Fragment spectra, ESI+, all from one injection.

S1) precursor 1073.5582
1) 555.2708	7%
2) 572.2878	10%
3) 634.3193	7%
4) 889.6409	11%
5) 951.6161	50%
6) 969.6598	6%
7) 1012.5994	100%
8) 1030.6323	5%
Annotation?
Best ion formula, uncertain: C54H88N2NaO14P2+. Another ion of the same compound would help confirm this. Much of the strong signal is not assigned to this ion. RT 15.2 min.

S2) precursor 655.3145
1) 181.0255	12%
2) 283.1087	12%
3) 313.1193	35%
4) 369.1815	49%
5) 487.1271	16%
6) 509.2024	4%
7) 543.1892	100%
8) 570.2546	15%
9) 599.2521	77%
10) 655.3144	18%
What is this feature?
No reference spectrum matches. Ranked ion formulas (unconfirmed): C40H44N2NaO5+, score 0.19. Precursor loses C4H8 to 599.2521. RT 15.2 min.

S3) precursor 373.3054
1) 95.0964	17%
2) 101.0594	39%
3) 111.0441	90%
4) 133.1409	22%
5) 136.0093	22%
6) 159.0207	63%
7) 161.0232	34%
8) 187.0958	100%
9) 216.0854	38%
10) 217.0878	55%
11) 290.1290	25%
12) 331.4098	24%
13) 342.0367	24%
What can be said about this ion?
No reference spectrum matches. No confident formula. By mass alone: 111.0441 C6H7O2+, 101.0594 C5H9O2+. RT 15.2 min.

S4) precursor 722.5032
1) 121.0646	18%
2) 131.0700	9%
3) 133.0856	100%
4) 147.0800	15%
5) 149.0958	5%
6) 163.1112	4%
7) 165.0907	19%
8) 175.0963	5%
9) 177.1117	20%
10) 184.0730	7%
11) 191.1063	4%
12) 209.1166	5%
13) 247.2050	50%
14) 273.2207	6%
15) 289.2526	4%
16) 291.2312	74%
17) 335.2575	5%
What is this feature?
[M+NH4]+ of C37H68O12; a weak lead is CCCCCCCCCc1ccc(OCCOCCOCCOCCOCCOCCOCCOCCOCCOCCOCCO)cc1 or something close to it. Class: Phenol ethers. (p = 0.53). RT 15.2 min.
Possible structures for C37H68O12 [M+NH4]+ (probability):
- 0.39 CCCCCCCCCc1ccc(OCCOCCOCCOCCOCCOCCOCCOCCOCCOCCOCCO)cc1
- 0.05 CCCCCCC(C)(C)c1ccc(OCCOCCOCCOCCOCCOCCOCCOCCOCCOCCOCCO)cc1
- 0.05 CCC(C)CCC(CC)c1ccc(OCCOCCOCCOCCOCCOCCOCCOCCOCCOCCOCCO)cc1
- 0.04 CCCCCC(C)(CC)c1ccc(OCCOCCOCCOCCOCCOCCOCCOCCOCCOCCOCCO)cc1
- 0.47 something else
Peak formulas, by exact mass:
- m/z 121.0646 C8H9O+
- m/z 131.0700 C6H11O3+
- m/z 133.0856 C6H13O3+
- m/z 147.0800 C10H11O+
- m/z 149.0958 C10H13O+
- m/z 163.1112 C11H15O+
- m/z 165.0907 C10H13O2+
- m/z 175.0963 C8H15O4+
- m/z 177.1117 C8H17O4+
- m/z 191.1063 C12H15O2+
- m/z 209.1166 C12H17O3+
- m/z 247.2050 C17H27O+
- m/z 273.2207 C19H29O+
- m/z 289.2526 C20H33O+
- m/z 291.2312 C19H31O2+
- m/z 335.2575 C21H35O3+

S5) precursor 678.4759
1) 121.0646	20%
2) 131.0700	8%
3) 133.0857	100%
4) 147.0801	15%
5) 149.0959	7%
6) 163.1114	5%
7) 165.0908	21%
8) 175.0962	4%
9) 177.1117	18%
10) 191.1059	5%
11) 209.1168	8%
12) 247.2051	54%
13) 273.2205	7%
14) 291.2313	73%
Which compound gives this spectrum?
[M+NH4]+ of C35H64O11; a weak lead is CCCCCCCCCc1ccc(OCCOCCOCCOCCOCCOCCOCCOCCOCCOCCO)cc1 or something close to it. (p = 0.53). RT 15.3 min.
Possible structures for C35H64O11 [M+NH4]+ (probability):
- 0.34 CCCCCCCCCc1ccc(OCCOCCOCCOCCOCCOCCOCCOCCOCCOCCO)cc1
- 0.06 CC(C)CC(C)CC(C)c1ccc(OCCOCCOCCOCCOCCOCCOCCOCCOCCOCCO)cc1
- 0.06 CCC(C)CCC(CC)c1ccc(OCCOCCOCCOCCOCCOCCOCCOCCOCCOCCO)cc1
- 0.04 CCCCCCC(C)(C)c1ccc(OCCOCCOCCOCCOCCOCCOCCOCCOCCOCCO)cc1
- 0.03 CC(C)CCCCCCc1ccc(OCCOCCOCCOCCOCCOCCOCCOCCOCCOCCO)cc1
- 0.47 something else
Peak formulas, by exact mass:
- m/z 121.0646 C8H9O+
- m/z 131.0700 C6H11O3+
- m/z 133.0857 C6H13O3+
- m/z 147.0801 C10H11O+
- m/z 149.0959 C10H13O+
- m/z 163.1114 C11H15O+
- m/z 165.0908 C10H13O2+
- m/z 175.0962 C8H15O4+
- m/z 177.1117 C8H17O4+
- m/z 191.1059 C12H15O2+
- m/z 209.1168 C12H17O3+
- m/z 247.2051 C17H27O+
- m/z 273.2205 C19H29O+
- m/z 291.2313 C19H31O2+

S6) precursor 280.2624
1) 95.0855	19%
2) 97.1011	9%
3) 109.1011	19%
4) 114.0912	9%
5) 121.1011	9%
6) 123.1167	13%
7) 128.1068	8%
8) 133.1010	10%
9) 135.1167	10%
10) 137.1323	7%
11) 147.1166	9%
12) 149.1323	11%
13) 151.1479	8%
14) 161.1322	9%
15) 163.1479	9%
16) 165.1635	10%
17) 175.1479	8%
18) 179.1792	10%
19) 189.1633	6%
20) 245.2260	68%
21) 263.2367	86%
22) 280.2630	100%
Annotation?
Likely the lipid FA 18:2 amide (C18H33NO, [M+H]+). (p = 0.76). RT 15.4 min.
Peak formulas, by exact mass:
- m/z 95.0855 C7H11+
- m/z 97.1011 C7H13+
- m/z 109.1011 C8H13+
- m/z 114.0912 C6H12NO+
- m/z 121.1011 C9H13+
- m/z 123.1167 C9H15+
- m/z 128.1068 C7H14NO+
- m/z 133.1010 C10H13+
- m/z 135.1167 C10H15+
- m/z 137.1323 C10H17+
- m/z 147.1166 C11H15+
- m/z 149.1323 C11H17+
- m/z 151.1479 C11H19+
- m/z 163.1479 C12H19+
- m/z 165.1635 C12H21+
- m/z 179.1792 C13H23+
- m/z 245.2260 C18H29+ (loss of H2O + NH3)
- m/z 263.2367 C18H31O+ (loss of NH3)
- m/z 280.2630 precursor

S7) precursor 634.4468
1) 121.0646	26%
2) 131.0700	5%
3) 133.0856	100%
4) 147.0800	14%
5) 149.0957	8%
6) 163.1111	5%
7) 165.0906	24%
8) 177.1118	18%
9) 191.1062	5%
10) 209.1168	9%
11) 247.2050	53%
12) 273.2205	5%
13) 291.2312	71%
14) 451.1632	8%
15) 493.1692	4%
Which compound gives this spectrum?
[M+NH4]+ of C33H60O10; best candidate, uncertain: Nonoxynol-9, CCCCCCCCCc1ccc(OCCOCCOCCOCCOCCOCCOCCOCCOCCO)cc1. (p = 0.66). RT 15.5 min.
Possible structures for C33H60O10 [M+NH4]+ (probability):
- 0.66 Nonoxynol-9, CCCCCCCCCc1ccc(OCCOCCOCCOCCOCCOCCOCCOCCOCCO)cc1
- 0.06 CCC(C)CC(C)(CC)c1ccc(OCCOCCOCCOCCOCCOCCOCCOCCOCCO)cc1
- 0.05 CCC(C)CCC(CC)c1ccc(OCCOCCOCCOCCOCCOCCOCCOCCOCCO)cc1
- 0.04 CCCCCCC(C)(C)c1ccc(OCCOCCOCCOCCOCCOCCOCCOCCOCCO)cc1
- 0.19 something else
Peak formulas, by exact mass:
- m/z 121.0646 C8H9O+
- m/z 131.0700 C6H11O3+
- m/z 133.0856 C6H13O3+
- m/z 147.0800 C10H11O+
- m/z 149.0957 C10H13O+
- m/z 163.1111 C11H15O+
- m/z 165.0906 C10H13O2+
- m/z 177.1118 C8H17O4+
- m/z 191.1062 C12H15O2+
- m/z 209.1168 C12H17O3+
- m/z 247.2050 C17H27O+
- m/z 273.2205 C19H29O+
- m/z 291.2312 C19H31O2+

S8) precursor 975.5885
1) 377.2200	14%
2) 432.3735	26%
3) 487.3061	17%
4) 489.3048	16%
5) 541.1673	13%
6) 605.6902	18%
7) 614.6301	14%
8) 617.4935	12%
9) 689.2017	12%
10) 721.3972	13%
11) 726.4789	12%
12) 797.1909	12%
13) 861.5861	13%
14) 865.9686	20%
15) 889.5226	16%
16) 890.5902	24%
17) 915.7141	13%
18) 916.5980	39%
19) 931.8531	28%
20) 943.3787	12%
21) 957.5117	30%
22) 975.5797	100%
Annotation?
Best ion formula, uncertain: C58H87O8P2+. The selected precursor is its M+2 isotope peak. RT 15.8 min.

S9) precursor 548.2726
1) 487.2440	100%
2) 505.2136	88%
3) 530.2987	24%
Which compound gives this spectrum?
Composition C27H44NNaO7P+; not identified further. A better scan would help confirm this. Much of the strong signal is not assigned to this ion. RT 15.8 min.

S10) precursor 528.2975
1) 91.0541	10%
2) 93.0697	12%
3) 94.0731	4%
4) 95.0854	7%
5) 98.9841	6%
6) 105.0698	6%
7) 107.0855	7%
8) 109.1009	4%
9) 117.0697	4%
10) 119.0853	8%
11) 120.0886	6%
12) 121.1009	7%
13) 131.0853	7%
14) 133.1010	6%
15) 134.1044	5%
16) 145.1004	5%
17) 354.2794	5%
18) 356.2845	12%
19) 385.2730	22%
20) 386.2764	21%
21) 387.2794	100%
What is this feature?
Composition C27H45NO7P+; not identified further. The selected precursor is its M+2 isotope peak. (p = 0.94). RT 15.8 min.

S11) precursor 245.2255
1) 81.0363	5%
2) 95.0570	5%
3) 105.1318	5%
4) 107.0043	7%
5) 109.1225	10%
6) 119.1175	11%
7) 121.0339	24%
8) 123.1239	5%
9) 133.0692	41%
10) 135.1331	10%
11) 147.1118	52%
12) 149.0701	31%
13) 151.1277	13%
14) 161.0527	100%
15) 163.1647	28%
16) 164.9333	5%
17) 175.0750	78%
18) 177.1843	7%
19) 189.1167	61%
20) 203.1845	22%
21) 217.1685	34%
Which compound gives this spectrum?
Composition C18H29+; not identified further. A better scan would help confirm this. Much of the strong signal is not assigned to this ion. RT 16.0 min.

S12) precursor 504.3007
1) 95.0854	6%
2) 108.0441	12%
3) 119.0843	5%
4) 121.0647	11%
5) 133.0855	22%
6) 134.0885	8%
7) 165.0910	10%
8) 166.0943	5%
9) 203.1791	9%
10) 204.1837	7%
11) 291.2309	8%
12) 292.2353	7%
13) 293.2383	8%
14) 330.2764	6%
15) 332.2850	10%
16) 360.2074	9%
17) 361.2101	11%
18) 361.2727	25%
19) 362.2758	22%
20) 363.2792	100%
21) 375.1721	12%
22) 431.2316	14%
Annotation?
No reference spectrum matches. No confident formula. By mass alone: 121.0647 C8H9O+, 108.0441 C6H6NO+, 95.0854 C7H11+. RT 16.5 min.

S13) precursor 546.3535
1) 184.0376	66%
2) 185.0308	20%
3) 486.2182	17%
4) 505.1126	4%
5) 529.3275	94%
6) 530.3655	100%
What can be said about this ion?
C28H53NO7P+; most likely C28H52NO7P as [M+H]+. No structure assigned. A better scan would help confirm this. (p = 0.74). RT 16.6 min.
Peak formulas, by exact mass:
- m/z 184.0376 C4H11NO5P+
- m/z 529.3275 C28H50O7P+ (loss of NH3)

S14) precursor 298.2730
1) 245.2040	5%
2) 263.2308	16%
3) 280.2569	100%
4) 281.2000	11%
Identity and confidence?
Composition C18H36NO2+; not identified further. Much of the strong signal is not assigned to this ion. RT 16.9 min.

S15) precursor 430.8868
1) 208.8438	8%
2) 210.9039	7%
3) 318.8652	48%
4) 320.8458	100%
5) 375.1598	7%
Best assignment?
Reads as inorganic or metal-containing ion. (p = 0.80). RT 16.9 min.

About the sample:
Organism or sample type: Mus musculus
Mass spectrometer: LTQ Orbitrap Velos
Run details: extract: MPLEx chloroform/methanol, lipid phase; strain: C57BL/6J; material: brain cortex; time: 4 days; treatment: West Nile virus E218A mutant; method: LC-MS/MS lipidomics, positive mode, C18 150 mm
Data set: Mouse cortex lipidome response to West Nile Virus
